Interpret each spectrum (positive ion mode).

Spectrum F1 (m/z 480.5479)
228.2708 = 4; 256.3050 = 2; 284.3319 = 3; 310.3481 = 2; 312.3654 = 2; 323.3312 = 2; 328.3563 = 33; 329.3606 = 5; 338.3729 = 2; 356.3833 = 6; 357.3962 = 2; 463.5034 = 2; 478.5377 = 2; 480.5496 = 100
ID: Ion formula probably C33H70N+. A better scan would help confirm this. Retention 691 s.

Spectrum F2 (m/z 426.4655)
198.2226 = 5 C13H28N+; 226.2583 = 5; 282.3142 = 7; 296.3365 = 4; 300.3255 = 61 C19H42NO+ loss of C9H18; 301.3314 = 15; 324.3588 = 5; 338.3785 = 100 C23H48N+ loss of C5H12O; 339.3782 = 25; 340.3881 = 11; 356.3879 = 51 C23H50NO+ loss of C5H10; 357.3934 = 11; 424.4860 = 65; 426.4655 = 21 precursor
ID: Ion formula probably C28H60NO+. A better scan would help confirm this. Retention 687 s.

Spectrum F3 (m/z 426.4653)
172.2093 = 7; 254.2851 = 17 C17H36N+ loss of C11H24O; 255.2821 = 7; 272.2913 = 22; 273.3044 = 8; 282.3232 = 7; 300.3264 = 35 C19H42NO+ loss of C9H18; 338.3794 = 85 C23H48N+ loss of C5H12O; 339.3787 = 18; 354.3715 = 8; 382.3632 = 7; 382.4035 = 11 C25H52NO+ loss of C3H8; 383.4119 = 8; 424.4846 = 100
ID: Ion formula probably C28H60NO+. Retention 648 s.

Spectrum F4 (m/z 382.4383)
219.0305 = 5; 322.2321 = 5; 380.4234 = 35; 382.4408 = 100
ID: Ion formula probably C26H56N+. A better scan would help confirm this. Retention 673 s.

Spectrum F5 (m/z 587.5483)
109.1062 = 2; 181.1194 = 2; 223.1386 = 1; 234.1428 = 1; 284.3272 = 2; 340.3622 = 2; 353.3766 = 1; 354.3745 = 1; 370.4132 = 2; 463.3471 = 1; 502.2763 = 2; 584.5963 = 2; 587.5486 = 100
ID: The ion is C36H72N2NaO2+. Another ion of the same compound would help confirm this. Retention 682 s.

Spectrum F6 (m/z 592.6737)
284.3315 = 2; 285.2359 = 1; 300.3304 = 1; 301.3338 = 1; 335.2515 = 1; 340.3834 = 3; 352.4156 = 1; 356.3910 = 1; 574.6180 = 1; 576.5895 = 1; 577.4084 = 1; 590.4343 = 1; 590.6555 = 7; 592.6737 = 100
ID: The ion is C41H86N+. A better scan would help confirm this. Retention 618 s.

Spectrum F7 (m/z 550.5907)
267.2705 = 12 C18H35O+; 270.3142 = 3; 272.2941 = 4 C17H38NO+; 284.3283 = 5; 296.3310 = 29 C20H42N+; 297.3330 = 3; 298.3132 = 4 C19H40NO+; 300.3264 = 4 C19H42NO+; 356.3868 = 12; 357.3919 = 3; 534.5767 = 3; 534.6074 = 5; 548.6113 = 6; 550.5917 = 100 precursor
ID: Ion formula probably C37H76NO+. A better scan would help confirm this. Retention 600 s.

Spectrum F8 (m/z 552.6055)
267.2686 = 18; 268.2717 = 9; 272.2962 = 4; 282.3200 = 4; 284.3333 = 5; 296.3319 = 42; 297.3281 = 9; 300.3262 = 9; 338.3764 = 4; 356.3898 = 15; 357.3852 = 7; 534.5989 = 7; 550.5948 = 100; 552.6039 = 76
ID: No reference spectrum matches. Candidate ion formulas, none certain: C37H78NO+ (65% of fragment height). Top candidate: [M+H]+ of C37H77NO. If C37H78NO+: fragment formulas: 534.5989 C37H76N+, 356.3898 C23H50NO+, 300.3262 C19H42NO+, 296.3319 C20H42N+, 284.3333 C19H42N+, 267.2686 C18H35O+. Retention 601 s.

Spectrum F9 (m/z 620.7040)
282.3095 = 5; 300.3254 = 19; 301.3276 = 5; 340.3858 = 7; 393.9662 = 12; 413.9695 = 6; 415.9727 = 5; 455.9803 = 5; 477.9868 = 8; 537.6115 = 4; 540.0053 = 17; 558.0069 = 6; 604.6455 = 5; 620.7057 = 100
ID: Reads as inorganic or metal-containing ion. A better scan would help confirm this. Retention 664 s.

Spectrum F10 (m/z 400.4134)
215.2187 = 6; 231.0949 = 7; 237.0613 = 6; 282.3151 = 100 C19H40N+ loss of C6H14O2; 283.3156 = 31; 284.3329 = 9 C19H42N+ loss of C6H12O2; 300.2927 = 6 C18H38NO2+ loss of C7H16; 300.3302 = 19 C19H42NO+ loss of C6H12O; 301.3314 = 8; 310.3511 = 12; 338.3774 = 9 C23H48N+ loss of C2H6O2; 344.3605 = 42; 345.3571 = 6; 383.3918 = 6 C25H51O2+ loss of NH3
ID: Ion formula probably C25H54NO2+. Retention 620 s.

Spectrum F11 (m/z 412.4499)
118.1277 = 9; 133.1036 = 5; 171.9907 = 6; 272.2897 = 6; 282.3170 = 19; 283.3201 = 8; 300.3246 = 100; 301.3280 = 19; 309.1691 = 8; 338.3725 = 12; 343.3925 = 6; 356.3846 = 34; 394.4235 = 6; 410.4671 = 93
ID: Ion formula probably C27H58NO+. A better scan would help confirm this. Much of the strong signal is not assigned to this ion. Retention 659 s.

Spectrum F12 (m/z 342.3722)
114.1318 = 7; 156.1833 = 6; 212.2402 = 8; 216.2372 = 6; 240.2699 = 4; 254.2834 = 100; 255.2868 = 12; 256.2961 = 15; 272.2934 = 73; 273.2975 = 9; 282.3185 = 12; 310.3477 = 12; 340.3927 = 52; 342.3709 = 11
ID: Ion formula probably C22H48NO+. The call may need more than this one scan. Retention 627 s.

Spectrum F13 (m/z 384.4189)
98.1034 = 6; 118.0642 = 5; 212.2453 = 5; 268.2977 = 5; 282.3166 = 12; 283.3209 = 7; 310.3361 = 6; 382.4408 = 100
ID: Ion formula probably C25H54NO+. Much of the strong signal is not assigned to this ion. Retention 663 s.

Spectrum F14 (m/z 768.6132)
101.0737 = 12; 102.1337 = 50; 109.0798 = 15; 121.1063 = 12; 142.0768 = 12; 157.1031 = 34 C12H13+; 159.1187 = 18 C12H15+; 164.0073 = 13; 173.1024 = 25; 184.0744 = 19 C9H12O4+•; 377.3181 = 100; 378.3222 = 47; 393.3145 = 12 C28H41O+; 640.4756 = 15 C40H64O6+•
ID: Ion formula probably C48H82NO6+. Retention 610 s.

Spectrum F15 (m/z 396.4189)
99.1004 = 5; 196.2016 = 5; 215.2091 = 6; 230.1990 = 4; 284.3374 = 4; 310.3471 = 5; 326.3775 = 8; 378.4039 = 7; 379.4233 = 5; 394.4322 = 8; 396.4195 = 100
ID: Ion formula probably C26H54NO+. Retention 643 s.

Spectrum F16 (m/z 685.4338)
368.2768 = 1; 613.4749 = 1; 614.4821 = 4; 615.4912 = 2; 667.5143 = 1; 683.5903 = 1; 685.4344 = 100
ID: The ion is C42H63NaO4P+. Another ion of the same compound would help confirm this. Retention 609 s.

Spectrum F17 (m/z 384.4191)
115.9683 = 12; 207.1154 = 6; 240.2674 = 7; 254.2852 = 39 C17H36N+ loss of C8H18O; 255.2909 = 13; 256.3033 = 17 C17H38N+ loss of C8H16O; 257.3058 = 7; 272.2953 = 100 C17H38NO+ loss of C8H16; 273.3049 = 12; 284.3260 = 8; 300.3274 = 11 C19H42NO+ loss of C6H12; 340.3950 = 6 C23H50N+ loss of C2H4O; 381.4097 = 6; 382.4376 = 59
ID: Ion formula probably C25H54NO+. Retention 701 s.

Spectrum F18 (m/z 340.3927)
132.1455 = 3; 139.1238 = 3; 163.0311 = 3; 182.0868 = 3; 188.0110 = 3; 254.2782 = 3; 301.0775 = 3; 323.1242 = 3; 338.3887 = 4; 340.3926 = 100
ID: Ion formula probably C23H50N+. A better scan would help confirm this. Retention 601 s.

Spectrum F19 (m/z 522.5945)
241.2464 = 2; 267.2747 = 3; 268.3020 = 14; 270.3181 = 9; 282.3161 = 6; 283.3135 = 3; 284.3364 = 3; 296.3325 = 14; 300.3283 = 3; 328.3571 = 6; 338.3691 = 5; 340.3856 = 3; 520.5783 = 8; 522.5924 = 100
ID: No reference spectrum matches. Candidate ion formulas, none certain: C36H76N+ (32% of fragment height). Retention 707 s.

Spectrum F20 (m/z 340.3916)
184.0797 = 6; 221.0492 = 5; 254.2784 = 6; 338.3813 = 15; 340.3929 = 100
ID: Ion formula probably C23H50N+. Possibly formed in the source. Retention 648 s.

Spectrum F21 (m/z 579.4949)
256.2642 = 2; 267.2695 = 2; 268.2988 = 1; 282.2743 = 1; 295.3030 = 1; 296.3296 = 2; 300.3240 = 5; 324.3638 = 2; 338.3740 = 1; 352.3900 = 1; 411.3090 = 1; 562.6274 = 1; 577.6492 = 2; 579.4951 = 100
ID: The ion is C34H68NaO5+. Another ion of the same compound would help confirm this. Retention 634 s.

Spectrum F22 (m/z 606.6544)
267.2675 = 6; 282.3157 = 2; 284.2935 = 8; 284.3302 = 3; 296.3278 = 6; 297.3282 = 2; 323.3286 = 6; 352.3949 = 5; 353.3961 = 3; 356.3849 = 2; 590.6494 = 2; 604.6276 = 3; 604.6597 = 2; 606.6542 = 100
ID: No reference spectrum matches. No formula scored well. Retention 651 s.

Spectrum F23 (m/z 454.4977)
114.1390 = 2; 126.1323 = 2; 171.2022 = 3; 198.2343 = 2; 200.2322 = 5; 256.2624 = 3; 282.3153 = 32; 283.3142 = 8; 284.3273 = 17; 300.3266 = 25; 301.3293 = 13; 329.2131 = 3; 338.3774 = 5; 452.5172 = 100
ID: Ion formula probably C30H64NO+. A better scan would help confirm this. Much of the strong signal is not assigned to this ion. Retention 624 s.

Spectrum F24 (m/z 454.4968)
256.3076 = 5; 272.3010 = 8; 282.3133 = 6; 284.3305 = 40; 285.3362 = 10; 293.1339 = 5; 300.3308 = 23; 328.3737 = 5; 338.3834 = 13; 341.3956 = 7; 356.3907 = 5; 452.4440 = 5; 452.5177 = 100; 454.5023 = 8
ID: Ion formula probably C30H64NO+. A better scan would help confirm this. Much of the strong signal is not assigned to this ion. Retention 661 s.

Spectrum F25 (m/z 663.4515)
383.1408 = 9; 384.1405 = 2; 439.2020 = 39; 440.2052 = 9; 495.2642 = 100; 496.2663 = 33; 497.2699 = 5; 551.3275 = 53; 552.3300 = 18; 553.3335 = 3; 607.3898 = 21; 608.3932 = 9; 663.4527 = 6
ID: Ion formula probably C42H64O4P+. Another ion of the same compound would help confirm this. Retention 611 s.

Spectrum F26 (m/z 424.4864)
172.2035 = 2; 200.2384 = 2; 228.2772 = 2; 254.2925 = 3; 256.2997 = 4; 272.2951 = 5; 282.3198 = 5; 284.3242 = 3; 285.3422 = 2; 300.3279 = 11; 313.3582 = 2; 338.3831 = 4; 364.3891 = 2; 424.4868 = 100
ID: Ion formula probably C29H62N+. Retention 660 s.

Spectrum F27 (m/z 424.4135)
282.3096 = 2; 298.3086 = 4; 324.3653 = 2; 336.3598 = 5; 338.3781 = 100 C23H48N+ loss of C4H6O2; 339.3803 = 24; 340.3931 = 3; 364.3902 = 6; 368.3875 = 6; 380.3887 = 3; 382.4041 = 31 C25H52NO+ loss of C2H2O; 383.4046 = 11; 422.4823 = 3; 424.4148 = 4 precursor
ID: Ion formula probably C27H54NO2+. Retention 620 s.

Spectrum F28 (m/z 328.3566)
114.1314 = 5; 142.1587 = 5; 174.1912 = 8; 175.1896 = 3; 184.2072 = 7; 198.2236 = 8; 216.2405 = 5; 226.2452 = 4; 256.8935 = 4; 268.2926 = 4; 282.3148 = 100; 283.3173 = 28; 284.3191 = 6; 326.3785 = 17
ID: Ion formula probably C21H46NO+. The call may need more than this one scan. Retention 601 s.

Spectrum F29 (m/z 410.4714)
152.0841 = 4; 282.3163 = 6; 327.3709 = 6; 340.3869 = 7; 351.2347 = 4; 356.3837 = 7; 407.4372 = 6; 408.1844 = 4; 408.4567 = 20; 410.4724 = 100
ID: Ion formula probably C28H60N+. Retention 680 s.

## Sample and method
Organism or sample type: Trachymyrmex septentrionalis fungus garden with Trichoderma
Mass spectrometer: impact
Preparation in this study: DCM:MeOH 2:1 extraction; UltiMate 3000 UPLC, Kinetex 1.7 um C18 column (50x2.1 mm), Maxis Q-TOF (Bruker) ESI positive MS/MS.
Sample metadata: material: fungus garden; extract: dichloromethane-methanol 2:1; treatment: Trichoderma sp. JKS1884
Project: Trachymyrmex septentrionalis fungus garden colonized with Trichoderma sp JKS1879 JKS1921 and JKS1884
Tags: Fungus garden, Trichoderma
